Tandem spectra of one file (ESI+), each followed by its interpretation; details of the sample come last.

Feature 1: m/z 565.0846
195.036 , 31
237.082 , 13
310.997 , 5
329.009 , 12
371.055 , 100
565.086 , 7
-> Tentative formulas, best first: C16H27N2O16P2+ (96% of fragment height). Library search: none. Elutes at 233 s.

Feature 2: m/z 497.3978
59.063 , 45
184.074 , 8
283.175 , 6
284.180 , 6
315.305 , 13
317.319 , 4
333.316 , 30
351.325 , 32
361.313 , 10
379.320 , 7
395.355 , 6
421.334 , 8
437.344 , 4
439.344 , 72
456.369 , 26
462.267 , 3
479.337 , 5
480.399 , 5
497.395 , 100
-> Tentative composition C28H53N2O5+. Another ion of the same compound would help confirm this. Elutes at 240 s.

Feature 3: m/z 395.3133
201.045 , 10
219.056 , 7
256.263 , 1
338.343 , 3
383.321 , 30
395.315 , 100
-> The ion is C22H44NaO4+. Another ion of the same compound would help confirm this. Elutes at 248 s.

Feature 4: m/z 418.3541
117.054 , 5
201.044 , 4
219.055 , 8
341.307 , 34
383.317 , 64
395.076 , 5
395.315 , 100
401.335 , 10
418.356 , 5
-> Precursor loses H2O + NH3 to 383.317. Low-mass fragments fit 117.054 C5H9O3+. No formula scored well. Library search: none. Elutes at 248 s.

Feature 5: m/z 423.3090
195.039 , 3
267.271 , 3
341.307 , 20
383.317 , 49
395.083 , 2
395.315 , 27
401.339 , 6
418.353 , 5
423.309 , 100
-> Precursor loses CO to 395.315. Tentative composition C23H44NaO5+. Elutes at 249 s.

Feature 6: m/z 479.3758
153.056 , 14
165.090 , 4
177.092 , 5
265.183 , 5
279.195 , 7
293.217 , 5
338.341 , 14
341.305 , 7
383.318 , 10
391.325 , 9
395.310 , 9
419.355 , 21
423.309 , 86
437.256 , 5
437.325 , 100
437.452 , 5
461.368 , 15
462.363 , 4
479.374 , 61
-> Precursor loses C2H4O2 to 419.355. Tentative composition C29H51O5+. A better scan would help confirm this. Elutes at 249 s.

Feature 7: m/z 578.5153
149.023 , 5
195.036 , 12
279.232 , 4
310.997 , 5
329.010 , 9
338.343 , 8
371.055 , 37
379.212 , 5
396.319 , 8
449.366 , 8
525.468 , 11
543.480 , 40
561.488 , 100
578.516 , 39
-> Precursor loses NH3 to 561.488, H2O + NH3 to 543.480. Main product ions: 561.488 C36H65O4+, 543.480 C36H63O3+, 525.468 C36H61O2+, 449.366 C28H49O4+. Tentative composition C36H68NO4+. Elutes at 251 s.
Chance of each structure for C36H64O4 [M+NH4]+: CCCCCCC1C=CC(CCCCCCCC(=O)O)C(C=CCCCCCCCC(=O)O)C1CCCCCC 0.20 | CCCCCC1C=CC(CCCCCCCCC(=O)O)C(C=CCCCCCCCCC(=O)O)C1CCCCC 0.10 | CCCCCC=CCC1C(CCCCCC)C=CC(CCCCCCCC(=O)O)C1CCCCCCCC(=O)O 0.09 | not listed 0.61

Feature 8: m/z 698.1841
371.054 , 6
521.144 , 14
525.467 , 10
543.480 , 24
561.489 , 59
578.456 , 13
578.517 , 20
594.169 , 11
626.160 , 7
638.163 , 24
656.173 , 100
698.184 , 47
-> Precursor loses C2H2O to 656.173, C2H4O2 to 638.163. No formula scored well. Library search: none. Elutes at 252 s.

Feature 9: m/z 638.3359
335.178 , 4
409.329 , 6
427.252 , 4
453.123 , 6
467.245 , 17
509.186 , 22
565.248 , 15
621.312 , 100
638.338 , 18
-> Precursor loses NH3 to 621.312. Main product ions: 621.312 C33H51O7P2+, 509.186 C25H35O7P2+. Tentative composition C33H54NO7P2+. Elutes at 276 s.
Chance of each structure for C33H50O7P2 [M+NH4]+: CC(C)(C)c1ccc(OP2OCC3(CO2)COP(=O)(Oc2ccc(C(C)(C)C)cc2C(C)(C)C)OC3)c(C(C)(C)C)c1 0.39 | not listed 0.61

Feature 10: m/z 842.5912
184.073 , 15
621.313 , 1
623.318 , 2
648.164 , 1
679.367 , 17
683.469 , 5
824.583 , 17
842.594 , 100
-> Precursor loses H2O to 824.583. Fragment formulas: 824.583 C46H83NO9P+, 683.469 C38H68O8P+, 184.073 C5H15NO4P+. A weak lead: PC O-38:5;O3, C46H84NO10P, [M+H]+. Elutes at 277 s.

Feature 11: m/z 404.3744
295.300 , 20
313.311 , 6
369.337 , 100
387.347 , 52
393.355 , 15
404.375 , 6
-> Precursor loses NH3 to 387.347, H2O + NH3 to 369.337. Peaks explained: 387.347 C23H47O4+, 369.337 C23H45O3+, 313.311 C20H41O2+, 295.300 C20H39O+. A weak lead: MG 20:0, C23H46O4, [M+NH4]+. Elutes at 279 s.

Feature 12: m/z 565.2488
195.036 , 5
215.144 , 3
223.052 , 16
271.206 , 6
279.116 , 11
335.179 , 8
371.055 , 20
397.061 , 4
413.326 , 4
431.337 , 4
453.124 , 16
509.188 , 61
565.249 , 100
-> Precursor loses C4H8 to 509.188. Main product ions: 509.188 C25H35O7P2+, 453.124 C21H27O7P2+. Tentative composition C29H43O7P2+. Elutes at 280 s.

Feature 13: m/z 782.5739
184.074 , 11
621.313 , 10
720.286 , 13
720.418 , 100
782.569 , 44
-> Tentative composition C44H81NO8P+. Some main peaks are unassigned, so the spectrum may be mixed. Elutes at 282 s.

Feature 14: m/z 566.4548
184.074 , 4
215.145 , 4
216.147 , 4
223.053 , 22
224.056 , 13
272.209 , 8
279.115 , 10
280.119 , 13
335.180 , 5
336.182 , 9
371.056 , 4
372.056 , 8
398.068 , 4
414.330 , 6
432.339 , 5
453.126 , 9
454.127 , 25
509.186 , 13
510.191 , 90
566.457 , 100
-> Tentative composition C30H65NO6P+. Elutes at 283 s.

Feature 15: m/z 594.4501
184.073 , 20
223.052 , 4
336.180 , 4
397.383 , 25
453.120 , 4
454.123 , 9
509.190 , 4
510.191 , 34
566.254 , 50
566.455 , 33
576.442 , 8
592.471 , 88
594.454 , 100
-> Precursor loses CO to 566.455. Tentative composition C31H65NO7P+. Elutes at 283 s.

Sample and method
Sample origin: Mus musculus
Run details: time: 10.5 months of age; treatment: western diet (maternal); method: QTOF positive mode; material: plasma
Study: Metabolomics Workbench ST000779 - GNPS - Lipidomics pilot project for mice exposure to bisphenol A and high fat diets
Repository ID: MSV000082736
